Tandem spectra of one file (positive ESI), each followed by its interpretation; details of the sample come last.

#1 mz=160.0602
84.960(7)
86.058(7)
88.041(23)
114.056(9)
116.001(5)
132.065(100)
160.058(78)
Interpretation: Precursor loses CO to 132.065. Tentative formulas, best first: C6H10NO4+ 0.89. The first would be C6H9NO4 as [M+H]+. Assuming C6H10NO4+: assigned ions: 132.065 C5H10NO3+, 114.056 C5H8NO2+, 88.041 C3H6NO2+. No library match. RT = 20 s

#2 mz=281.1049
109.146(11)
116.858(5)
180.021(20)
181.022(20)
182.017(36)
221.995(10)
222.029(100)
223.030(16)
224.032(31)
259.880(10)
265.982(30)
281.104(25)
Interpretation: Tentative composition C14H18ClN2O2+. A better scan would help confirm this. RT = 153 s

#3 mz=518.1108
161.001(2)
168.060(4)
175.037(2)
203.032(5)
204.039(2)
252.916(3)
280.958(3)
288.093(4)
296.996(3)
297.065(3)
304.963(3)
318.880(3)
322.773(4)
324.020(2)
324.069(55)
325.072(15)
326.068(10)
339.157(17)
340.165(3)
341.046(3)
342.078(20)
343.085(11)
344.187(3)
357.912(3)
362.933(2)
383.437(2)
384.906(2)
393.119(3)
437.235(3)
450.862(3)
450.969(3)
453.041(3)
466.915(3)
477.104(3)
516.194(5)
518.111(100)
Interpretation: C24H22ClFN3O7+; most likely C24H21ClFN3O7 as [M+H]+. No structure assigned. Estimated probability 0.80. RT = 171 s.
Ranked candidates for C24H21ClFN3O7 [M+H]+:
1-hydroxymidazolam beta-glucuronide, O=C(O)C1OC(OCc2ncc3n2-c2ccc(Cl)cc2C(c2ccccc2F)=NC3)C(O)C(O)C1O: 0.39
4-hydroxymidazolam beta-glucuronide, Cc1ncc2n1-c1ccc(Cl)cc1C(c1ccccc1F)=NC2OC1OC(C(=O)O)C(O)C(O)C1O: 0.21
O=C(O)C1OC(OCc2cnc3n2-c2ccc(Cl)cc2C(c2ccccc2F)=NC3)C(O)C(O)C1O: 0.10
other: 0.30

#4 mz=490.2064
82.946(9)
112.079(20)
152.103(7)
161.059(6) C10H9O2+
169.068(18)
170.071(13)
197.059(12) C13H9O2+
229.057(7) C6H13O9+
229.086(62) C14H13O3+
230.091(13)
247.094(9) C14H15O4+
278.217(6)
305.167(5)
307.737(7)
314.174(100) C19H24NO3+
314.224(8)
315.098(4)
315.186(30)
382.093(6)
392.859(4)
400.046(6)
429.172(6)
430.928(7)
488.300(23)
490.211(24) C25H32NO9+ precursor
Interpretation: C25H32NO9+; most likely C25H31NO9 as [M+H]+. No structure assigned. Class: Organooxygen compounds. Estimated probability 0.84. RT = 193 s.
Ranked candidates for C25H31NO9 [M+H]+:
COc1cc(C=CC=CC=CC(=O)N2CCCCC2)ccc1OC1OC(C(=O)O)C(O)C(O)C1O (in silico): 0.12
other: 0.88

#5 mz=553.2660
85.064(7) C5H9O+
133.069(12)
142.075(8)
145.099(9)
149.136(8)
161.096(6) C11H13O+
162.948(11)
172.086(6)
173.134(7) C13H17+
179.082(9)
213.135(6)
223.113(6) C16H15O+
244.170(6)
245.119(7) C15H17O3+
247.145(7) C19H19+
249.133(6) C11H21O6+
254.178(8)
262.853(6)
277.145(6) C16H21O4+
313.216(10) C21H29O2+
323.195(13)
341.211(100) C22H29O3+
342.218(22)
343.224(7)
395.104(6)
402.033(6)
444.005(9)
454.304(10)
477.920(7)
493.170(6)
493.222(8)
508.012(6)
508.167(7)
511.189(7)
515.166(7)
551.022(7)
Interpretation: Tentative composition C28H41O11+. This ion alone may not settle the call. Estimated probability 0.63. RT = 207 s

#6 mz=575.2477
155.104(9) C7H16NaO2+
173.126(8)
280.129(5)
327.097(4)
367.125(6)
368.993(4)
370.895(5)
375.016(5)
379.237(4)
381.200(17) C22H30NaO4+
382.208(6)
394.788(5)
399.215(100) C22H32NaO5+
400.219(32)
400.309(6)
401.408(4)
413.108(6)
415.083(4)
418.797(4)
430.957(5)
441.331(7)
452.037(5)
454.014(5)
454.294(6)
461.158(8)
476.267(6)
488.267(8)
493.088(12)
500.799(5)
508.780(4)
510.510(5)
514.109(5)
520.142(4)
523.139(5)
549.034(6)
575.249(76) C28H40NaO11+ precursor
Interpretation: Tentative composition C28H40NaO11+. Estimated probability 0.53. RT = 208 s

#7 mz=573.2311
200.110(7)
260.972(5)
327.041(6)
340.257(6)
342.225(9)
361.169(7)
366.694(7)
377.656(6)
383.210(10) C20H31O7+
394.295(6)
397.153(9) C19H25O9+
397.196(100) C22H30NaO5+
398.124(6)
398.165(7)
398.200(10)
399.215(10)
401.235(9) C24H33O5+
402.493(5)
427.949(6)
454.049(7)
455.775(6)
470.299(6)
473.932(9)
488.272(11)
488.776(7)
490.970(8)
498.025(6)
511.272(6)
512.130(7)
513.966(6)
514.027(9)
514.180(8)
514.983(8)
532.994(6)
558.342(6)
573.233(96) C28H38NaO11+ precursor
Interpretation: Tentative composition C28H38NaO11+. A better scan would help confirm this. Estimated probability 0.74. RT = 214 s

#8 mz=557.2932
121.101(5) C9H13+
136.044(4)
151.038(16) C8H7O3+
159.079(4) C11H11O+
167.079(4)
185.091(5)
191.067(5)
193.087(4) C11H13O3+
229.120(4) C15H17O2+
233.148(4)
247.133(6) C15H19O3+
253.082(6)
307.223(4)
309.220(4)
317.251(5) C21H33O2+
327.232(4) C22H31O2+
338.213(4)
345.133(5)
345.246(100) C22H33O3+
346.179(5)
346.243(28)
347.249(6)
363.251(9) C22H35O4+
397.093(4)
403.185(4)
419.016(4)
436.921(4)
438.299(4)
448.896(4)
462.310(4)
466.975(4)
478.305(4)
521.266(6)
522.224(4)
527.688(5)
555.221(4)
Interpretation: Tentative composition C28H45O11+. Estimated probability 0.77. RT = 222 s

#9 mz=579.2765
164.921(6)
185.130(4)
189.105(7)
210.123(6)
253.132(14)
269.128(14)
275.141(5)
279.116(11)
292.358(6)
297.124(100)
298.128(12)
300.161(5)
330.163(8)
333.117(5)
344.112(5)
347.148(4)
373.098(5)
376.181(4)
385.237(10)
391.187(5) C25H27O4+
395.006(5)
403.247(39)
404.245(7)
414.187(5)
414.294(5)
416.198(5)
418.167(5)
433.189(4)
436.230(6)
464.231(5)
481.663(6)
505.226(10)
538.274(5)
565.232(5)
577.259(5)
579.277(29) C28H44NaO11+ precursor
Interpretation: Tentative composition C28H44NaO11+. A better scan would help confirm this. Estimated probability 0.83. RT = 223 s

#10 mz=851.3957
102.054(6)
120.081(4)
128.099(6)
130.062(9)
285.123(5) C19H18NaO+
323.211(4)
344.016(6)
373.206(5) C15H33O10+
381.145(5)
433.227(5)
437.191(100)
438.200(55)
440.436(5)
441.099(5)
532.280(5)
551.301(5)
557.026(5)
596.217(4)
604.988(5)
638.333(5)
640.239(4)
644.826(5)
667.666(4)
708.329(4)
714.679(5)
718.676(4)
724.511(5)
730.510(4)
736.869(4)
750.853(6)
762.901(6)
772.084(13)
777.902(4)
802.979(6)
829.086(5)
848.976(4)
Interpretation: Tentative composition C48H60NaO12+. A better scan would help confirm this. Estimated probability 0.77. RT = 243 s

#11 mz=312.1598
84.084(3)
86.099(3)
87.098(3)
112.075(24) C6H10NO+
131.049(4) C9H7O+
135.114(2)
138.093(3)
141.072(7)
149.022(3)
151.096(3)
152.104(3)
153.088(3)
161.062(3)
164.107(7) C10H14NO+
169.065(39) C12H9O+
170.068(3)
182.073(2)
183.021(3)
185.060(6) C12H9O2+
190.130(2)
197.061(9) C13H9O2+
198.056(1)
199.074(21) C13H11O2+
200.077(9)
209.060(2)
227.041(1)
227.071(100) C14H11O3+ (C5H11N lost)
228.077(3)
229.083(3)
277.219(2)
295.227(4)
310.205(2)
312.160(76) C19H22NO3+ precursor
Interpretation: [M+H]+ of C19H21NO3, probably Piperettine, O=C(C=CC=CC=Cc1ccc2c(c1)OCO2)N1CCCCC1. Class: Benzodioxoles. Estimated probability 0.70. RT = 251 s.
Ranked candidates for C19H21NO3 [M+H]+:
Piperettine, O=C(C=CC=CC=Cc1ccc2c(c1)OCO2)N1CCCCC1: 0.70
other: 0.30

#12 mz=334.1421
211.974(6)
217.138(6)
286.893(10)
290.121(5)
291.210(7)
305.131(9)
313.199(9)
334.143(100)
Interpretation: Composition C19H21NNaO3+; not identified further. This ion alone may not settle the call. RT = 252 s

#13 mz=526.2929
91.054(12) C7H7+
98.990(7)
127.075(7) C7H11O2+
133.107(10)
145.999(9) C4H5NO3P+
160.079(11)
172.127(8)
173.101(6)
187.147(7) C14H19+
198.047(11)
201.124(7)
207.100(6) C12H15O3+
207.118(9) C16H15+
216.064(15)
284.205(6)
289.181(6) C18H25O3+
293.237(7)
354.279(8)
356.055(6)
385.276(91) C25H37O3+
386.276(28)
395.814(6)
429.706(8)
463.214(16)
481.232(31) C25H38O7P+ (C2H7N lost)
482.237(8)
483.244(9)
490.318(8)
491.214(7)
508.277(34) C27H43NO6P+ (H2O lost)
509.290(10)
520.986(6)
523.264(17)
524.172(6)
524.271(40)
526.294(100) C27H45NO7P+ precursor
Interpretation: Probably LPE 22:6, C27H44NO7P, as [M+H]+. Estimated probability 0.74. RT = 253 s

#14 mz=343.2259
81.069(38) C6H9+
93.069(16) C7H9+
95.084(24)
107.086(15) C8H11+
109.101(99) C8H13+
117.069(10) C9H9+
121.099(16)
123.084(12)
123.115(29)
133.030(32)
133.063(41) C9H9O+
137.136(13)
145.065(13) C10H9O+
147.083(28)
151.040(70) C8H7O3+
151.104(12)
159.046(9) C10H7O2+
159.083(10)
161.060(20) C10H9O2+
161.133(11) C12H17+
162.065(9)
173.099(16)
175.075(16) C11H11O2+
185.070(10)
207.105(10)
216.143(14)
225.123(11)
234.115(10)
247.135(14) C15H19O3+ (C7H12 lost)
269.149(10)
297.221(18) C21H29O+ (CH2O2 lost)
297.903(10)
307.203(19) C22H27O+ (2 H2O lost)
325.214(100) C22H29O2+ (H2O lost)
326.219(19)
343.223(71) C22H31O3+ precursor
Interpretation: [M+H]+ of C22H30O3; probably C=CCC=CCC=CCCCCCCCc1cccc(O)c1C(=O)O or a near isomer. Estimated probability 0.87. RT = 258 s.
Ranked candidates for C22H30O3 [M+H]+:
C=CCC=CCC=CCCCCCCCc1cccc(O)c1C(=O)O: 0.87
other: 0.13

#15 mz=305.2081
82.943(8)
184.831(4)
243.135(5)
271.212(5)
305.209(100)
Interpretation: Tentative composition C19H29O3+. Possibly formed in the source. RT = 267 s

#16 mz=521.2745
83.083(13)
109.099(20)
113.096(9) C7H13O+
133.062(14)
145.065(14) C10H9O+
149.057(11)
151.038(64) C8H7O3+
152.040(11)
154.049(10)
159.121(9)
161.055(10)
163.115(11)
165.163(9) C12H21+
169.097(8)
173.060(34) C11H9O2+
173.094(10) C12H13O+
184.067(10)
187.079(14)
191.070(18) C11H11O3+
197.109(9)
201.091(11) C13H13O2+
205.084(12) C12H13O3+
226.839(9)
244.139(9)
261.148(16) C16H21O3+
309.224(12)
327.230(94) C22H31O2+
328.233(29)
345.241(100) C22H33O3+
346.247(26)
355.239(10) C27H31+
414.218(12)
424.252(13)
457.263(11) C27H37O6+ (CH2O2 + H2O lost)
485.265(19)
503.263(13) C28H39O8+ (H2O lost)
Interpretation: Tentative composition C28H41O9+. Estimated probability 0.55. RT = 268 s

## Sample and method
Organism: Homo sapiens
MS platform: maXis
Preparation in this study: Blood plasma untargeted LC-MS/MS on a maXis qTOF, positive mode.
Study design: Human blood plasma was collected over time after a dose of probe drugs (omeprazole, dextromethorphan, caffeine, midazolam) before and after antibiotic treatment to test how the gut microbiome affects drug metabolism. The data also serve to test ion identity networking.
Method: LC-MS/MS positive mode maXis
Material: blood plasma
Clinical group: after antibiotics
Treatment: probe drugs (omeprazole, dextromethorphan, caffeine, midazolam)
Time: 030 min after dosing
Data set: INN - Drug Metabolism Blood
Accession: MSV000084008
